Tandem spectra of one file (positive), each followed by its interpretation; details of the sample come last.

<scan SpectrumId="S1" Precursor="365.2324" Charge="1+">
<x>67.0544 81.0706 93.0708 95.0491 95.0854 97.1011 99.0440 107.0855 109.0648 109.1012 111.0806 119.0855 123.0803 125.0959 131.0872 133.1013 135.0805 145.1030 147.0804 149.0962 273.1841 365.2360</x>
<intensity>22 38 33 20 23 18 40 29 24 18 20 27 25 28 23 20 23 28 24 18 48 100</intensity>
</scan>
Tentative formulas, best first: C21H33O5+, score 0.41. By mass alone: 107.0855 C8H11+, 93.0708 C7H9+, 81.0706 C6H9+. Observed at 3.9 min.

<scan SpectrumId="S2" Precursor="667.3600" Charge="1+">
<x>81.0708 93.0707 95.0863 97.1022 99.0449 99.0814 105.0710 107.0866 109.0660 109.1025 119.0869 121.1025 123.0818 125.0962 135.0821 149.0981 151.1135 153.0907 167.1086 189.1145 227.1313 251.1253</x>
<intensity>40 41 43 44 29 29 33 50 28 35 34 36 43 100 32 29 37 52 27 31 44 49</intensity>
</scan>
By mass alone: 107.0866 C8H11+, 97.1022 C7H13+, 95.0863 C7H11+. Observed at 4.8 min.

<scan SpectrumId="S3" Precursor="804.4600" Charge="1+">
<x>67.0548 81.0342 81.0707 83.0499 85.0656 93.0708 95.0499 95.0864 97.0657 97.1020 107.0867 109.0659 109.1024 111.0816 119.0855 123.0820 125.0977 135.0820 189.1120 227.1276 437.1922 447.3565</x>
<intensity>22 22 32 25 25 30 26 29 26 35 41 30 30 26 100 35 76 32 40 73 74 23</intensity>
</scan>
By mass alone: 119.0855 C9H11+, 107.0867 C8H11+, 97.1020 C7H13+. Observed at 4.8 min.

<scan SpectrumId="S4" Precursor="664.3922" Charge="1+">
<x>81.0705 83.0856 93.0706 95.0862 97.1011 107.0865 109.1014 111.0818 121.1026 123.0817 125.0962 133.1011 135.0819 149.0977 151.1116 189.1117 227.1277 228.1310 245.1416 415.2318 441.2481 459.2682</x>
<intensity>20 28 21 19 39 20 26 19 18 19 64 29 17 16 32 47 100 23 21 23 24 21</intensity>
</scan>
Ion formula C32H58NO13+; adduct and structure open. A better scan would help confirm this. Estimated probability 0.95. Observed at 4.7 min.

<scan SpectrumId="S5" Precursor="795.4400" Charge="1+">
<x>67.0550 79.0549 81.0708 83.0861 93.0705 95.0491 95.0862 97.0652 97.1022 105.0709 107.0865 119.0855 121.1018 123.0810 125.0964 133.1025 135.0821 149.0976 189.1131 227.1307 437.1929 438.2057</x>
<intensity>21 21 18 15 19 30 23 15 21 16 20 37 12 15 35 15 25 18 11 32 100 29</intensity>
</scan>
By mass alone: 119.0855 C9H11+, 95.0862 C7H11+, 79.0549 C6H7+. Observed at 4.8 min.

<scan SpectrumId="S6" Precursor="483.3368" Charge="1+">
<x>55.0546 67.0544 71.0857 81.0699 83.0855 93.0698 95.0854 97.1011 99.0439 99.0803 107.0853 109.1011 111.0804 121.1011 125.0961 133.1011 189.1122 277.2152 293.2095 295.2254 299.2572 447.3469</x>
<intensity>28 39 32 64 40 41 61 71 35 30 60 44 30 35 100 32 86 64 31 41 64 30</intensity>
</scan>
By mass alone: 97.1011 C7H13+, 95.0854 C7H11+, 81.0699 C6H9+. Observed at 4.9 min.

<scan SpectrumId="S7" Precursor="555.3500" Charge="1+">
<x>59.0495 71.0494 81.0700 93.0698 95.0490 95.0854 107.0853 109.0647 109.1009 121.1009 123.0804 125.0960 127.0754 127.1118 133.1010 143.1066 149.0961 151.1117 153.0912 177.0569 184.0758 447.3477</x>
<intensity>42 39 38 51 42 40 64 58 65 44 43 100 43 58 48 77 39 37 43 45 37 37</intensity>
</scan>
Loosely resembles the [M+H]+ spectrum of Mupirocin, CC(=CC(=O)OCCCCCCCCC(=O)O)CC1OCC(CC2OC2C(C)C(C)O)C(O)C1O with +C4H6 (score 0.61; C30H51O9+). Tentative formulas, best first: C30H51O9+, score 0.23. By mass alone: 95.0854 C7H11+, 93.0698 C7H9+, 59.0495 C3H7O+. Observed at 4.0 min.

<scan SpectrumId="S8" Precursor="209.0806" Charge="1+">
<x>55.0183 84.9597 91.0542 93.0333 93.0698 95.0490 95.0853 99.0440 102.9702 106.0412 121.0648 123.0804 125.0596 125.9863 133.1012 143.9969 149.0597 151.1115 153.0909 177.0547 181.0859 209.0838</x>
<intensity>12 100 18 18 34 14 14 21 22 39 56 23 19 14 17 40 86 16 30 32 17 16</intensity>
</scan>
Ion formula C11H13O4+; adduct and structure open. Estimated probability 0.99. Observed at 4.1 min.

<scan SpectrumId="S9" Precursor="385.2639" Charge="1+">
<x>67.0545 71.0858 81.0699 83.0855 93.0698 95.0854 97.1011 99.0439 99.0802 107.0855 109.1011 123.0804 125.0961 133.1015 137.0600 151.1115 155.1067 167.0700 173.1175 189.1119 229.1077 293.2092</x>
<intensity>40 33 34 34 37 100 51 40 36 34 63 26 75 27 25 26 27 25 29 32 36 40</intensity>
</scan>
By mass alone: 109.1011 C8H13+, 97.1011 C7H13+, 95.0854 C7H11+. Observed at 3.8 min.

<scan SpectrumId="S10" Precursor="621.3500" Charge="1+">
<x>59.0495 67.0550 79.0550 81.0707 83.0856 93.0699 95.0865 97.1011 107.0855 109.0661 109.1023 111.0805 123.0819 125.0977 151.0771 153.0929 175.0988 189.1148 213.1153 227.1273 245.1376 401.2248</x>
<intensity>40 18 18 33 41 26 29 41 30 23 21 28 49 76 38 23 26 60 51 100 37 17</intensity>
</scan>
By mass alone: 97.1011 C7H13+, 83.0856 C6H11+, 59.0495 C3H7O+. Observed at 4.1 min.

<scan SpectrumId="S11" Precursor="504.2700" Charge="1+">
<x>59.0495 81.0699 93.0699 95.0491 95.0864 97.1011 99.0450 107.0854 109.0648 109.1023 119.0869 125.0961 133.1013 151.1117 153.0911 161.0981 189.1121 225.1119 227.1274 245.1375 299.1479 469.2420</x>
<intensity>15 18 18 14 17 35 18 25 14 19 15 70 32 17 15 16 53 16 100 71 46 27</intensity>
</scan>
By mass alone: 133.1013 C10H13+, 107.0854 C8H11+, 97.1011 C7H13+. Observed at 4.1 min.

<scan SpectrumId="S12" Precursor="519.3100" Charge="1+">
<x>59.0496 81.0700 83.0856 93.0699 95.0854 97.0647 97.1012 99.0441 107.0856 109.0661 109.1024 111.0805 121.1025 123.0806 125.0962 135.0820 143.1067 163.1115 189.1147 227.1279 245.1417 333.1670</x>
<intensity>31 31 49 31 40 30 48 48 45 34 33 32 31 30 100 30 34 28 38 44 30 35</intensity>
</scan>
By mass alone: 107.0856 C8H11+, 97.1012 C7H13+, 83.0856 C6H11+. Observed at 4.2 min.

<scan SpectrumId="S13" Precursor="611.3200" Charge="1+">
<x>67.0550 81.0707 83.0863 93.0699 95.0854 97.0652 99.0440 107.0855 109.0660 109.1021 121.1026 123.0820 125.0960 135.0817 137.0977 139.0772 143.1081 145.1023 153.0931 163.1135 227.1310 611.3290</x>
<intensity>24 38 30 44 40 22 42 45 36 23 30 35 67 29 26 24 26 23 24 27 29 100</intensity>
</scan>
By mass alone: 107.0855 C8H11+, 95.0854 C7H11+, 93.0699 C7H9+. Observed at 4.3 min.

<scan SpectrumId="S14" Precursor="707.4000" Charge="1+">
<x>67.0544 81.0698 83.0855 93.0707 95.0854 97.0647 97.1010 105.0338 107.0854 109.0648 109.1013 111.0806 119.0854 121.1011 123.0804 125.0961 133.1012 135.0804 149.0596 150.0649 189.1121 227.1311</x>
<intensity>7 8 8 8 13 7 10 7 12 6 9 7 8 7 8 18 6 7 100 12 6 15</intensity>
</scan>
By mass alone: 109.1013 C8H13+, 107.0854 C8H11+, 97.1010 C7H13+. Observed at 4.9 min.

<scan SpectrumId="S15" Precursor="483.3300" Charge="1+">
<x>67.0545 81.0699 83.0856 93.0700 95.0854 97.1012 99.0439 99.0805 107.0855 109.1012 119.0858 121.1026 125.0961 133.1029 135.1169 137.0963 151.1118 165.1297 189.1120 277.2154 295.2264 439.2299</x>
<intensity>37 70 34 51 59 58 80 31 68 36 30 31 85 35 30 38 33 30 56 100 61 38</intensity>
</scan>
Ion formula probably C27H47O7+. The call may need more than this one scan. Estimated probability 0.61. Observed at 4.7 min.

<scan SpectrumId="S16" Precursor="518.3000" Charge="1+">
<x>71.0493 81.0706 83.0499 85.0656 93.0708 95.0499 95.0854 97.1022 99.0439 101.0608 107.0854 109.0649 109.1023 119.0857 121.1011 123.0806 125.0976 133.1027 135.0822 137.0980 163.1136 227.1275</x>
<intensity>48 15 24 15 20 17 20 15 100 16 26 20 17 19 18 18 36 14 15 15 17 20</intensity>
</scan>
By mass alone: 107.0854 C8H11+, 95.0854 C7H11+, 93.0708 C7H9+. Observed at 4.1 min.

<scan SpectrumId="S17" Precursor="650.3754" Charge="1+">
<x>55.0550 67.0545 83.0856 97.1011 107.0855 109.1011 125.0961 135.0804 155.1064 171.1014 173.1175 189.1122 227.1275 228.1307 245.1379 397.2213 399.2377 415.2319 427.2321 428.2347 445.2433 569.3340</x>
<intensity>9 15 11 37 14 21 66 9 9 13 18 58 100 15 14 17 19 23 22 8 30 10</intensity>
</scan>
Ion formula probably C31H56NO13+. Observed at 4.6 min.

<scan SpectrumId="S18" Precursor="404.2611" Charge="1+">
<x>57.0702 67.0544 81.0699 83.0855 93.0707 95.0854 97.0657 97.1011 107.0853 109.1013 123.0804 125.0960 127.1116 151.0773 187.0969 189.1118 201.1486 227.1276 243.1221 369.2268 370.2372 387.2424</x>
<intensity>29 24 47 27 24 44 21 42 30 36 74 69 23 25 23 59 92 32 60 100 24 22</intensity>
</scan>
Peaks explained: 369.2268 C20H33O6+, 201.1486 C11H21O3+. Ion C20H38NO7+, likely [M+NH4]+ of C20H34O7; structure open. Estimated probability 0.78. Observed at 4.9 min.

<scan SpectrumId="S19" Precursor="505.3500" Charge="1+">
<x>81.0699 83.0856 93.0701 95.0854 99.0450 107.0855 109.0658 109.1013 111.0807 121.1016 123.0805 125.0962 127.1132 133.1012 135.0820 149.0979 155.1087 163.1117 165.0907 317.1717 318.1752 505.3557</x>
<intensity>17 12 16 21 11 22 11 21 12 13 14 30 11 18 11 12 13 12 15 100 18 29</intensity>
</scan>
By mass alone: 109.1013 C8H13+, 107.0855 C8H11+, 95.0854 C7H11+. Observed at 4.7 min.

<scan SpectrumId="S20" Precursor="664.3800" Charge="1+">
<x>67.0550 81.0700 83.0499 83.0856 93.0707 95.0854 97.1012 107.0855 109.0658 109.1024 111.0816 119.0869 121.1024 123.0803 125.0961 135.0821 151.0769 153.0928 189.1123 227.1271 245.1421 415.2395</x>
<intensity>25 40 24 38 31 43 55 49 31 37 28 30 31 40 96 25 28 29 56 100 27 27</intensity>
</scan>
Tentative formulas, best first: C32H59NO11P+, score 0.29. By mass alone: 107.0855 C8H11+, 97.1012 C7H13+, 95.0854 C7H11+. Observed at 4.8 min.

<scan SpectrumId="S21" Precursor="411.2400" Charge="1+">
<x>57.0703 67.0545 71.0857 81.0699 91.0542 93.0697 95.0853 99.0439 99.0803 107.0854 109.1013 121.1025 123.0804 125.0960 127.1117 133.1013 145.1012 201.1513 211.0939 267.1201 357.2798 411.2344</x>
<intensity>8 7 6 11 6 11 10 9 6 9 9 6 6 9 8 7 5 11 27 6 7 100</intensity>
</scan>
By mass alone: 109.1013 C8H13+, 107.0854 C8H11+, 81.0699 C6H9+. Observed at 4.9 min.

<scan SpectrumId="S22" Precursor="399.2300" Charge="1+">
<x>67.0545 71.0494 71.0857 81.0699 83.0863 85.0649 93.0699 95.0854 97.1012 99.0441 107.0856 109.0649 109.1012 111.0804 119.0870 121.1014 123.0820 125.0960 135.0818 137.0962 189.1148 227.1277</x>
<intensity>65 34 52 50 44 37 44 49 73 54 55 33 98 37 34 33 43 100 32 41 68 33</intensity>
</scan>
By mass alone: 109.1012 C8H13+, 97.1012 C7H13+, 67.0545 C5H7+. Observed at 4.1 min.

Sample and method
Organism: Homo sapiens
Mass spectrometer: Q Exactive
Preparation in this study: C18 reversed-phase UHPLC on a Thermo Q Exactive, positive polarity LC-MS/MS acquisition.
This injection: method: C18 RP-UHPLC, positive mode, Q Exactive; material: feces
Data set: ONR HumanStudy
MassIVE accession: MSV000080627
